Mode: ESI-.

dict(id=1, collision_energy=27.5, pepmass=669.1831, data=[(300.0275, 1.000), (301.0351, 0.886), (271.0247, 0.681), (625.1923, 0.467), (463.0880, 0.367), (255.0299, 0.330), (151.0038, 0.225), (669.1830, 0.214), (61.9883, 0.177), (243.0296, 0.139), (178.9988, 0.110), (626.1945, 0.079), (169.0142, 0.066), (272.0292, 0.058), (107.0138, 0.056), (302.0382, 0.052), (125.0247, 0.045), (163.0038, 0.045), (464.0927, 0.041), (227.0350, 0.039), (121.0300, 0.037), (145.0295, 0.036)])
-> Ion formula probably C33H33O15-. Confidence 0.78.
Peaks:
- m/z 125.0247 C6H5O3-
- m/z 169.0142 C7H5O5-
- m/z 243.0296 C13H7O5-
- m/z 300.0275 C15H8O7-•
- m/z 301.0351 C15H9O7-
- m/z 463.0880 C21H19O12-
- m/z 625.1923 C32H33O13- (loss of CO2)
- m/z 669.1830 precursor

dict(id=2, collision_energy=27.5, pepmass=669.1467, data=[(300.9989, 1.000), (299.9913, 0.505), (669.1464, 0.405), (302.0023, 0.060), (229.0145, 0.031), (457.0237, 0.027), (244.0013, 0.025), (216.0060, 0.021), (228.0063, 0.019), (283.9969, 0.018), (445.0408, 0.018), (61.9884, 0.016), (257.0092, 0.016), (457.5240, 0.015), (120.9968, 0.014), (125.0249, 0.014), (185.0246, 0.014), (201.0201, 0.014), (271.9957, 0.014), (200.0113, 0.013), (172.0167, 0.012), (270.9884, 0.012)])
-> Ion formula probably C32H29O16-. Confidence 0.51.

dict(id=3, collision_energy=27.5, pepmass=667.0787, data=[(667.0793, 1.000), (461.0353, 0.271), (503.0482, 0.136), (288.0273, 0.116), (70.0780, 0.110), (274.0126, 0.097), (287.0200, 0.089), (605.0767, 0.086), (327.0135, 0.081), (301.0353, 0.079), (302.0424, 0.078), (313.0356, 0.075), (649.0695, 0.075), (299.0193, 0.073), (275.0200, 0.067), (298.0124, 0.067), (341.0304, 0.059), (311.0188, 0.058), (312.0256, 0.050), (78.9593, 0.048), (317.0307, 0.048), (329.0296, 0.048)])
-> Neutral losses: H2O to 649.0695. No formula scored well. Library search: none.

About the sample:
Study organism: Syzygium hancei
Mass spectrometer: Q Exactive
Study: Reference metabolome of Syzygium hancei, several tissues, redundant spectra removed
